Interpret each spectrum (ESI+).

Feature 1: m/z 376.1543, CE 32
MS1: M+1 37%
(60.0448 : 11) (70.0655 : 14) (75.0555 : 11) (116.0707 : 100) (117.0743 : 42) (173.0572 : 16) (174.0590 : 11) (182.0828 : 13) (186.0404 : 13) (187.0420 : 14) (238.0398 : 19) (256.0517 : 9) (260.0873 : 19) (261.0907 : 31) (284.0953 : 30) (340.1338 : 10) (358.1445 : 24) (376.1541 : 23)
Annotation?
Ion formula C14H23N4O8+; adduct and structure open. The selected precursor is its M+1 isotope peak. RT 97 s.

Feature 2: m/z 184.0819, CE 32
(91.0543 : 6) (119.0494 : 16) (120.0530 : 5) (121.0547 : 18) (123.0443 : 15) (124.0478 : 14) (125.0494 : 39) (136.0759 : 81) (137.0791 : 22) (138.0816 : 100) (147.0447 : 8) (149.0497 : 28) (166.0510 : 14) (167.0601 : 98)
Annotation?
No confident formula. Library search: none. The spectrum may be mixed. RT 97 s.

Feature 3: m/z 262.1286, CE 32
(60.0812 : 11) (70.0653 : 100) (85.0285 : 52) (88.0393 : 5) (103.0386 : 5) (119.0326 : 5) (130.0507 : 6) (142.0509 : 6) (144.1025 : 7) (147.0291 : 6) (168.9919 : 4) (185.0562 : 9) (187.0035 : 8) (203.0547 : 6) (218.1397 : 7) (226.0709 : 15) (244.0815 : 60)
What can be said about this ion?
Low-mass fragments fit 147.0291 C5H7O5+, 144.1025 C7H14NO2+, 103.0386 C4H7O3+, 88.0393 C3H6NO2+, 85.0285 C4H5O2+, 70.0653 C4H8N+, 60.0812 C3H10N+. No confident formula. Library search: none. The spectrum may be mixed. RT 102 s.

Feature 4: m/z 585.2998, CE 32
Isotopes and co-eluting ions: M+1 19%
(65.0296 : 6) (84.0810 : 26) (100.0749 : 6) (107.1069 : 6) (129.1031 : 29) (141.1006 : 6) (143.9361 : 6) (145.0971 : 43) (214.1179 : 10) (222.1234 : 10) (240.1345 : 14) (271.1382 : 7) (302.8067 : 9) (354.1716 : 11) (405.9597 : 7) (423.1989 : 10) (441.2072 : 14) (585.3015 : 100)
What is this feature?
Low-mass fragments fit 145.0971 C6H13N2O2+, 84.0810 C5H10N+. No confident formula. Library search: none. RT 104 s.

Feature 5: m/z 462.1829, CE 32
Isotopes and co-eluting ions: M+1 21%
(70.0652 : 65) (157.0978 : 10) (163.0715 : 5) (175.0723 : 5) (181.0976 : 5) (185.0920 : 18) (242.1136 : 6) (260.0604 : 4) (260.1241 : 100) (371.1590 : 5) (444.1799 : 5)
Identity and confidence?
Low-mass fragments fit 157.0978 C7H13N2O2+, 70.0652 C4H8N+. No confident formula. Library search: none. RT 93 s.

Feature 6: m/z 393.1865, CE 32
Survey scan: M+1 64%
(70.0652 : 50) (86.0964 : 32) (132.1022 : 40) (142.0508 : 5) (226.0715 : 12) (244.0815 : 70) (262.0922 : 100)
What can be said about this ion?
Low-mass fragments fit 132.1022 C6H14NO2+, 86.0964 C5H12N+, 70.0652 C4H8N+. No confident formula. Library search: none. RT 106 s.

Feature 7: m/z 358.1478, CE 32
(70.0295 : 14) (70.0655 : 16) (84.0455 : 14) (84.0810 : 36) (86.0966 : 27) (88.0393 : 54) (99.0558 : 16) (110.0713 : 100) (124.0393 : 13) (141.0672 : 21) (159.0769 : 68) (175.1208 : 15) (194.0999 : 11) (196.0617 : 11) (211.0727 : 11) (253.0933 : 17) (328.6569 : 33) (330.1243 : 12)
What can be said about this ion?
Low-mass fragments fit 159.0769 C6H11N2O3+, 124.0393 C6H6NO2+, 110.0713 C5H8N3+, 99.0558 C4H7N2O+, 88.0393 C3H6NO2+, 86.0966 C5H12N+, 84.0810 C5H10N+, 70.0655 C4H8N+. No confident formula. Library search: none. RT 108 s.

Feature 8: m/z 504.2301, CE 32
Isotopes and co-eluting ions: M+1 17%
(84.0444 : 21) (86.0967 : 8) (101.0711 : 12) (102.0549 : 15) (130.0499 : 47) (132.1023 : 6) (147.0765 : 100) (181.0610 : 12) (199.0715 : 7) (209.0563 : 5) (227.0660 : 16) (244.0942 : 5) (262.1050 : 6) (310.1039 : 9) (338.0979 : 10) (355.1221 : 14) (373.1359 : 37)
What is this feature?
Likely formula C20H33N5O10 ([M+H]+, ion C20H34N5O10+). Estimated probability 0.89. RT 104 s.
Peaks:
- m/z 373.1359 C14H21N4O8+
- m/z 310.1039 C13H16N3O6+
- m/z 227.0660 C9H11N2O5+
- m/z 209.0563 C9H9N2O4+
- m/z 199.0715 C8H11N2O4+
- m/z 181.0610 C8H9N2O3+
- m/z 147.0765 C5H11N2O3+
- m/z 132.1023 C6H14NO2+
- m/z 130.0499 C5H8NO3+
- m/z 102.0549 C4H8NO2+
- m/z 101.0711 C4H9N2O+
- m/z 86.0967 C5H12N+
- m/z 84.0444 C4H6NO+

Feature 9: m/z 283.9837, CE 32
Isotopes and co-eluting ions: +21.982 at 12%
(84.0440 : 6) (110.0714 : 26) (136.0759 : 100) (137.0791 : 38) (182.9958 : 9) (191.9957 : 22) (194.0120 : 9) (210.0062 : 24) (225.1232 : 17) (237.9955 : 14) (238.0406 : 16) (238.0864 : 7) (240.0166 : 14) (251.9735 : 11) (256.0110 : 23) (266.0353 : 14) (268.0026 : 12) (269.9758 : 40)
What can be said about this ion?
No confident formula. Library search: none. RT 93 s.

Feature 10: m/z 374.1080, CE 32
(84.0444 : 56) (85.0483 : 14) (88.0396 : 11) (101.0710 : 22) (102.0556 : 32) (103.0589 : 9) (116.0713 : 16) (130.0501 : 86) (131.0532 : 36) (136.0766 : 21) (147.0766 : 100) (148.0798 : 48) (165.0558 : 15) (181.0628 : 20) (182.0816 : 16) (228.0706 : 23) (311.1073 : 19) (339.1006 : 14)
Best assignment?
Low-mass fragments fit 147.0766 C5H11N2O3+, 130.0501 C5H8NO3+, 116.0713 C5H10NO2+, 102.0556 C4H8NO2+, 101.0710 C4H9N2O+, 88.0396 C3H6NO2+, 84.0444 C4H6NO+. No confident formula. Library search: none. The spectrum may be mixed. RT 100 s.

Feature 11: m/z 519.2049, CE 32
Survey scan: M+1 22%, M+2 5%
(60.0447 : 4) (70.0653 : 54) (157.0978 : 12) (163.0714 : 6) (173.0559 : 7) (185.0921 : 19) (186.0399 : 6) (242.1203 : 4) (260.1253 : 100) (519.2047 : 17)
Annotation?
Low-mass fragments fit 173.0559 C6H9N2O4+, 157.0978 C7H13N2O2+, 70.0653 C4H8N+. No confident formula. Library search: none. RT 92 s.

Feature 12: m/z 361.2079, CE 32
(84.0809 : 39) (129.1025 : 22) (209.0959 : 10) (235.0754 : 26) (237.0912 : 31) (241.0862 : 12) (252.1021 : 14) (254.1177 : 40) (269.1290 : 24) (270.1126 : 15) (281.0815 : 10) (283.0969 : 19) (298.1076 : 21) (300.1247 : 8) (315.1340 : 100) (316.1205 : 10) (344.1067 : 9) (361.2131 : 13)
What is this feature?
Low-mass fragments fit 129.1025 C6H13N2O+, 84.0809 C5H10N+. No confident formula. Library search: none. The spectrum may be mixed. RT 94 s.

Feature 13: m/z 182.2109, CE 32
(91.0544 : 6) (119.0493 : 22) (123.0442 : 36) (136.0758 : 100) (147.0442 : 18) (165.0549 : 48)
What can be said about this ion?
No confident formula. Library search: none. The spectrum may be mixed. RT 97 s.

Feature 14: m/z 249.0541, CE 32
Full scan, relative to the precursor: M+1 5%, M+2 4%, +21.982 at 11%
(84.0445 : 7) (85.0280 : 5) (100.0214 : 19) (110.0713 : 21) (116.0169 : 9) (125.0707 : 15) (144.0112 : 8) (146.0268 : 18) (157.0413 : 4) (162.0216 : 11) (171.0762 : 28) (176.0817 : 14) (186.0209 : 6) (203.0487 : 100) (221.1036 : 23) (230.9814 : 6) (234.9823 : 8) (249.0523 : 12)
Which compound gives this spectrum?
Likely formula C8H12N2O5S ([M+H]+, ion C8H13N2O5S+). Estimated probability 0.90. RT 102 s.
Peaks:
- m/z 249.0523 C8H13N2O5S+ precursor
- m/z 203.0487 C7H11N2O3S+
- m/z 171.0762 C7H11N2O3+
- m/z 162.0216 C5H8NO3S+
- m/z 146.0268 C5H8NO2S+
- m/z 144.0112 C5H6NO2S+
- m/z 125.0707 C6H9N2O+
- m/z 116.0169 C4H6NOS+
- m/z 100.0214 C4H6NS+
- m/z 85.0280 C4H5O2+
- m/z 84.0445 C4H6NO+
Chance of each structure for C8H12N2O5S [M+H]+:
- 11% CC1(C(=O)O)NC(C(=O)NCC(=O)O)CS1 (in silico)
- 8% O=C(O)CNC(=O)C1CSCC(C(=O)O)N1 (in silico)
- 81% none of these

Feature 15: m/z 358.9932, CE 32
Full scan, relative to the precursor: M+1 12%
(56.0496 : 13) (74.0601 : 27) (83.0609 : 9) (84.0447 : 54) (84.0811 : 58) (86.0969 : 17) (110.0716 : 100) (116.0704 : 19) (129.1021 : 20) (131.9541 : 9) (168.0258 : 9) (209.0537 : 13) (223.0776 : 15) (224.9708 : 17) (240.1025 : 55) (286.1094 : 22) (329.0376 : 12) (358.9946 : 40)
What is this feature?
Low-mass fragments fit 129.1021 C6H13N2O+, 116.0704 C5H10NO2+, 110.0716 C5H8N3+, 86.0969 C5H12N+, 84.0811 C5H10N+, 84.0447 C4H6NO+, 83.0609 C4H7N2+, 74.0601 C3H8NO+, 56.0496 C3H6N+. No confident formula. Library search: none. RT 93 s.

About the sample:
Source: Homo sapiens
Mass spectrometer: Thermo Q Exactive HF-X Orbitrap
Preparation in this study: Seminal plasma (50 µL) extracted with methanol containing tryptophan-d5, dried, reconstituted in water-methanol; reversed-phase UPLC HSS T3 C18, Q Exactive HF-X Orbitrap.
Sample metadata: clinical group: normal semen quality; birth outcome: Live birth; material: seminal plasma; chromatography: Reversed phase; Acquity UPLC HSS T3 C18 (100 x 2.1mm, 1.8um); seminal quality: NSQ
Study: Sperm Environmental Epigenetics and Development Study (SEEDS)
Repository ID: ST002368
